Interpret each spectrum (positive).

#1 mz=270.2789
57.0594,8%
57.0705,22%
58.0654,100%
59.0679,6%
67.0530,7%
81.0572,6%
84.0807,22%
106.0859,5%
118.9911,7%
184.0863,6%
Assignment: Ion C17H36NO+, likely [M]+ of C17H36NO; structure open. A better scan would help confirm this. RT = 453 s.
Possible structures for C17H36NO [M]+ (probability): dodecyl-[(E)-3-hydroxyprop-1-enyl]-dimethylazanium, CCCCCCCCCCCC[N+](C)(C)C=CCO: 24% | dodecyl-dimethyl-(oxiran-2-ylmethyl)azanium, CCCCCCCCCCCC[N+](C)(C)CC1CO1: 9% | dodecyl-dimethyl-(2-oxopropyl)azanium, CCCCCCCCCCCC[N+](C)(C)CC(C)=O: 3% | other: 64%
Peaks: 57.0705 C4H9+ | 58.0654 C3H8N+ | 84.0807 C5H10N+

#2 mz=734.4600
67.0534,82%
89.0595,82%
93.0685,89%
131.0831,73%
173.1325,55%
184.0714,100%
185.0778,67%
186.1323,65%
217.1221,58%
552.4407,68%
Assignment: By mass alone: 173.1325 C13H17+, 89.0595 C4H9O2+, 67.0534 C5H7+. Commonly read as 89.0595 (polyethylene glycol unit), though other structures fit. RT = 454 s

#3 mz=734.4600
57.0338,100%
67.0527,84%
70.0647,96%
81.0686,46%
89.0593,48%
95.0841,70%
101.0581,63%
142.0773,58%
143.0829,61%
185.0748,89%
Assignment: By mass alone: 89.0593 C4H9O2+, 70.0647 C4H8N+, 57.0338 C3H5O+. Commonly read as 89.0593 (polyethylene glycol unit), 70.0647 (proline immonium), though other structures fit. RT = 454 s

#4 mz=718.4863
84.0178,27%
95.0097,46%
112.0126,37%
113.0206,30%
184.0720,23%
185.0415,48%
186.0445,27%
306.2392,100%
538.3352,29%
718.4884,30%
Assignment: Unassigned. RT = 454 s

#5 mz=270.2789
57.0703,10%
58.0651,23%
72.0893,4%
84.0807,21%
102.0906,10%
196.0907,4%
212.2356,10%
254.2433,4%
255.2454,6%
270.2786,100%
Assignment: Ion C17H36NO+, likely [M+H]+ of C17H35NO; structure open. RT = 454 s.
Peaks: 57.0703 C4H9+ | 58.0651 C3H8N+ | 84.0807 C5H10N+ | 102.0906 C5H12NO+ | 270.2786 C17H36NO+ precursor

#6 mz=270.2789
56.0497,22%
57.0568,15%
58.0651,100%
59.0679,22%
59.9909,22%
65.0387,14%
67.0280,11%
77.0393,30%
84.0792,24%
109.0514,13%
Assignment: Ion C17H36NO+, likely [M]+ of C17H36NO; structure open. A better scan would help confirm this. RT = 455 s.
Possible structures for C17H36NO [M]+ (probability): dodecyl-[(E)-3-hydroxyprop-1-enyl]-dimethylazanium, CCCCCCCCCCCC[N+](C)(C)C=CCO: 24% | dodecyl-dimethyl-(oxiran-2-ylmethyl)azanium, CCCCCCCCCCCC[N+](C)(C)CC1CO1: 9% | dodecyl-dimethyl-(2-oxopropyl)azanium, CCCCCCCCCCCC[N+](C)(C)CC(C)=O: 3% | other: 64%
Peaks: 56.0497 C3H6N+ | 58.0651 C3H8N+ | 65.0387 C5H5+

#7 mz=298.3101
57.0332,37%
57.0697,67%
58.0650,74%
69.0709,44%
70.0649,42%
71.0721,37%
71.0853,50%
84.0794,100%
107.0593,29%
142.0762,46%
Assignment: Ion formula probably C19H40NO+. RT = 455 s

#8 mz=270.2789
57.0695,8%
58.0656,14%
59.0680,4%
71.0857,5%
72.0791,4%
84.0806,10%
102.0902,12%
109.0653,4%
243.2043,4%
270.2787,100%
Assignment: Ion formula probably C17H36NO+. A better scan would help confirm this. RT = 456 s

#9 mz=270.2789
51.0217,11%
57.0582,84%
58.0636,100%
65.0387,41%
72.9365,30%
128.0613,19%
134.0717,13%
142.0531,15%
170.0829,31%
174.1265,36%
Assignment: The ion is C17H36NO+. A better scan would help confirm this. RT = 456 s

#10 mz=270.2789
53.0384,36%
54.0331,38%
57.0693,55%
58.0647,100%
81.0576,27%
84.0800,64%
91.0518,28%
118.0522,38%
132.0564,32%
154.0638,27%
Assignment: Ion formula probably C17H36NO+. RT = 457 s.
Peaks: 53.0384 C4H5+ | 54.0331 C3H4N+ | 57.0693 C4H9+ | 58.0647 C3H8N+ | 84.0800 C5H10N+

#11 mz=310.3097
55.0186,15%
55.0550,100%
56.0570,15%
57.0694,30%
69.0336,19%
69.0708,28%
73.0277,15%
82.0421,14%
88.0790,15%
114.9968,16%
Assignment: The ion is C20H40NO+. A better scan would help confirm this. RT = 457 s.
Peaks: 55.0186 C3H3O+ | 55.0550 C4H7+ | 57.0694 C4H9+ | 69.0336 C4H5O+

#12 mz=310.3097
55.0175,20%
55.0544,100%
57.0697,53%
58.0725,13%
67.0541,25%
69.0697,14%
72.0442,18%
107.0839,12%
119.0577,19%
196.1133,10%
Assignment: A weak lead: FA 20:1 amide, C20H39NO, [M+H]+. RT = 458 s.
Peaks: 55.0175 C3H3O+ | 55.0544 C4H7+ | 57.0697 C4H9+ | 67.0541 C5H7+ | 69.0697 C5H9+ | 72.0442 C3H6NO+

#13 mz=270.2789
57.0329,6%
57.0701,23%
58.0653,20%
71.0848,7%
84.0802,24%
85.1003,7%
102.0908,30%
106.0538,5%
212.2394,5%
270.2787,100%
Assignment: Ion C17H36NO+, likely [M]+ of C17H36NO; structure open. RT = 458 s.
Possible structures for C17H36NO [M]+ (probability): dodecyl-[(E)-3-hydroxyprop-1-enyl]-dimethylazanium, CCCCCCCCCCCC[N+](C)(C)C=CCO: 27% | dodecyl-dimethyl-(oxiran-2-ylmethyl)azanium, CCCCCCCCCCCC[N+](C)(C)CC1CO1: 10% | dodecyl-dimethyl-(2-oxopropyl)azanium, CCCCCCCCCCCC[N+](C)(C)CC(C)=O: 4% | other: 59%
Peaks: 57.0329 C3H5O+ | 57.0701 C4H9+ | 58.0653 C3H8N+ | 71.0848 C5H11+ | 84.0802 C5H10N+ | 85.1003 C6H13+ | 102.0908 C5H12NO+ | 270.2787 C17H36NO+ precursor

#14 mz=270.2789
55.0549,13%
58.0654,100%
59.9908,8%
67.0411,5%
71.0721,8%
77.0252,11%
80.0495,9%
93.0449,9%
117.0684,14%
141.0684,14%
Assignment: The ion is C17H36NO+. A better scan would help confirm this. RT = 458 s.
Peaks: 55.0549 C4H7+ | 58.0654 C3H8N+

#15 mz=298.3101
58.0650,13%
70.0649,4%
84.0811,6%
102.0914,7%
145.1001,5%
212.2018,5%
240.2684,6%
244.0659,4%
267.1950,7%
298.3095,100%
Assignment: Ion C19H40NO+, likely [M+H]+ of C19H39NO; structure open. RT = 458 s.
Peaks: 58.0650 C3H8N+ | 70.0649 C4H8N+ | 84.0811 C5H10N+ | 102.0914 C5H12NO+ | 212.2018 C13H26NO+ (C6H14 lost) | 240.2684 C16H34N+ (C3H6O lost) | 298.3095 C19H40NO+ precursor

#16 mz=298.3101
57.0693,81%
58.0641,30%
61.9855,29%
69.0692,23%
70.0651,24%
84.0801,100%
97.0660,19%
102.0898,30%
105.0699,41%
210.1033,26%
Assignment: Ion C19H40NO+, likely [M+H]+ of C19H39NO; structure open. RT = 458 s

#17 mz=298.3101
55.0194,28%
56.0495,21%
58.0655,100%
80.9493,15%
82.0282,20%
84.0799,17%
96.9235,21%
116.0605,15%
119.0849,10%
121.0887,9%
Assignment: Ion C19H40NO+, likely [M+H]+ of C19H39NO; structure open. RT = 458 s.
Possible structures for C19H39NO [M+H]+ (probability): Tridemorph, CCCCCCCCCCCCCN1CC(C)OC(C)C1: 11% | other: 89%
Peaks: 56.0495 C3H6N+ | 58.0655 C3H8N+ | 84.0799 C5H10N+

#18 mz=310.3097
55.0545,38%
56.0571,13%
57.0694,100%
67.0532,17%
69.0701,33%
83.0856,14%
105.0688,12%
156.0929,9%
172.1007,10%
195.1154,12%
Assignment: The ion is C20H40NO+. A better scan would help confirm this. RT = 459 s.
Peaks: 55.0545 C4H7+ | 57.0694 C4H9+ | 69.0701 C5H9+ | 83.0856 C6H11+

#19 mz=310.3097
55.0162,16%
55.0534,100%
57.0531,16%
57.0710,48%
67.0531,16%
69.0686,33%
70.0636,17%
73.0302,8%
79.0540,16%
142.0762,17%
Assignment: The ion is C20H40NO+. A better scan would help confirm this. RT = 459 s

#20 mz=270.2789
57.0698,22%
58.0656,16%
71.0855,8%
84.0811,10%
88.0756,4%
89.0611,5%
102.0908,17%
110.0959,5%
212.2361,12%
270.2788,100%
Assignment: Ion C17H36NO+, likely [M]+ of C17H36NO; structure open. RT = 459 s.
Possible structures for C17H36NO [M]+ (probability): dodecyl-[(E)-3-hydroxyprop-1-enyl]-dimethylazanium, CCCCCCCCCCCC[N+](C)(C)C=CCO: 27% | dodecyl-dimethyl-(oxiran-2-ylmethyl)azanium, CCCCCCCCCCCC[N+](C)(C)CC1CO1: 10% | dodecyl-dimethyl-(2-oxopropyl)azanium, CCCCCCCCCCCC[N+](C)(C)CC(C)=O: 4% | other: 59%
Peaks: 57.0698 C4H9+ | 58.0656 C3H8N+ | 71.0855 C5H11+ | 84.0811 C5H10N+ | 88.0756 C4H10NO+ | 102.0908 C5H12NO+ | 110.0959 C7H12N+ | 212.2361 C14H30N+ (C3H6O lost) | 270.2788 C17H36NO+ precursor

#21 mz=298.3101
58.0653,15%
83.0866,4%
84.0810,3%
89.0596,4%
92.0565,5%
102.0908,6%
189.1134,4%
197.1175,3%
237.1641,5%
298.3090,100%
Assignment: The ion is C19H40NO+. RT = 459 s

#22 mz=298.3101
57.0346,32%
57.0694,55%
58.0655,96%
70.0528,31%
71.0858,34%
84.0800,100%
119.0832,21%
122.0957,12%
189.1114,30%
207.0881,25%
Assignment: Ion C19H40NO+, likely [M+H]+ of C19H39NO; structure open. RT = 460 s.
Possible structures for C19H39NO [M+H]+ (probability): Tridemorph, CCCCCCCCCCCCCN1CC(C)OC(C)C1: 11% | other: 89%
Peaks: 57.0694 C4H9+ | 58.0655 C3H8N+ | 71.0858 C5H11+ | 84.0800 C5H10N+

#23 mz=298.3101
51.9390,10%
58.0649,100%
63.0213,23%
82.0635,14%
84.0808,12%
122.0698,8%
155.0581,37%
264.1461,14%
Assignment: Ion C19H40NO+, likely [M+H]+ of C19H39NO; structure open. RT = 460 s.
Possible structures for C19H39NO [M+H]+ (probability): Tridemorph, CCCCCCCCCCCCCN1CC(C)OC(C)C1: 26% | 4-decoxy-2,2,6,6-tetramethylpiperidine, CCCCCCCCCCOC1CC(C)(C)NC(C)(C)C1: 3% | other: 71%
Peaks: 58.0649 C3H8N+ | 84.0808 C5H10N+

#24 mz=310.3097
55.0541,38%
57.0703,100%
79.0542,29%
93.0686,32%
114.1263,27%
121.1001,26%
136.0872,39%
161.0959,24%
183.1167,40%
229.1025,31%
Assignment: The ion is C20H40NO+. A better scan would help confirm this. RT = 461 s

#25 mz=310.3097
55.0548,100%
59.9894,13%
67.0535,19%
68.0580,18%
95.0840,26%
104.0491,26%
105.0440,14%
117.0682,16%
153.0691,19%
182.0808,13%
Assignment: Ion formula probably C20H40NO+. RT = 461 s

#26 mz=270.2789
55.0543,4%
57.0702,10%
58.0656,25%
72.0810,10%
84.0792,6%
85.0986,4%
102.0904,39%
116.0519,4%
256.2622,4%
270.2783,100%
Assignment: Ion C17H36NO+, likely [M]+ of C17H36NO; structure open. RT = 461 s.
Possible structures for C17H36NO [M]+ (probability): dodecyl-[(E)-3-hydroxyprop-1-enyl]-dimethylazanium, CCCCCCCCCCCC[N+](C)(C)C=CCO: 27% | dodecyl-dimethyl-(oxiran-2-ylmethyl)azanium, CCCCCCCCCCCC[N+](C)(C)CC1CO1: 10% | dodecyl-dimethyl-(2-oxopropyl)azanium, CCCCCCCCCCCC[N+](C)(C)CC(C)=O: 4% | other: 59%
Peaks: 55.0543 C4H7+ | 57.0702 C4H9+ | 58.0656 C3H8N+ | 72.0810 C4H10N+ | 102.0904 C5H12NO+ | 256.2622 C16H34NO+ (CH2 lost) | 270.2783 C17H36NO+ precursor

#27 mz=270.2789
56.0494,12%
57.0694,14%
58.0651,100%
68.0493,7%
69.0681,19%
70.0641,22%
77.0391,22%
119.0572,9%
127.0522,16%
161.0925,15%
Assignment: Ion formula probably C17H36NO+. RT = 461 s.
Peaks: 56.0494 C3H6N+ | 57.0694 C4H9+ | 58.0651 C3H8N+ | 68.0493 C4H6N+ | 70.0641 C4H8N+

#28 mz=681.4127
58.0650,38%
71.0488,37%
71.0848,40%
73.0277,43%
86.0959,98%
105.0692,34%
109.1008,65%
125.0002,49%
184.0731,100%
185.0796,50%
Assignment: By mass alone: 109.1008 C8H13+, 105.0692 C8H9+, 86.0959 C5H12N+, 73.0277 C3H5O2+, 71.0848 C5H11+, 58.0650 C3H8N+. RT = 462 s

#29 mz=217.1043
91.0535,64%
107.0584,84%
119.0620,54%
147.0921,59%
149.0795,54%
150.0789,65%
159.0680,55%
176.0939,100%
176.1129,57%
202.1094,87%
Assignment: By mass alone: 91.0535 C7H7+. Commonly read as 91.0535 (benzyl or tropylium), though other structures fit. RT = 462 s

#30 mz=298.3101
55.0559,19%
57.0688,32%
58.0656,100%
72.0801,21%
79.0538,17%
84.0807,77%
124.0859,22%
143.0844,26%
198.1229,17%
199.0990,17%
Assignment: The ion is C19H40NO+. A better scan would help confirm this. RT = 463 s.
Peaks: 58.0656 C3H8N+ | 72.0801 C4H10N+ | 79.0538 C6H7+ | 84.0807 C5H10N+

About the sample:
Organism or sample type: Tunicata
MS platform: 6545 Q-TOF LC/MS
Preparation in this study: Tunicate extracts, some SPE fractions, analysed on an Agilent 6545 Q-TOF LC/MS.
Material: tunicate
Method: Agilent 6545 Q-TOF LC/MS
Dataset: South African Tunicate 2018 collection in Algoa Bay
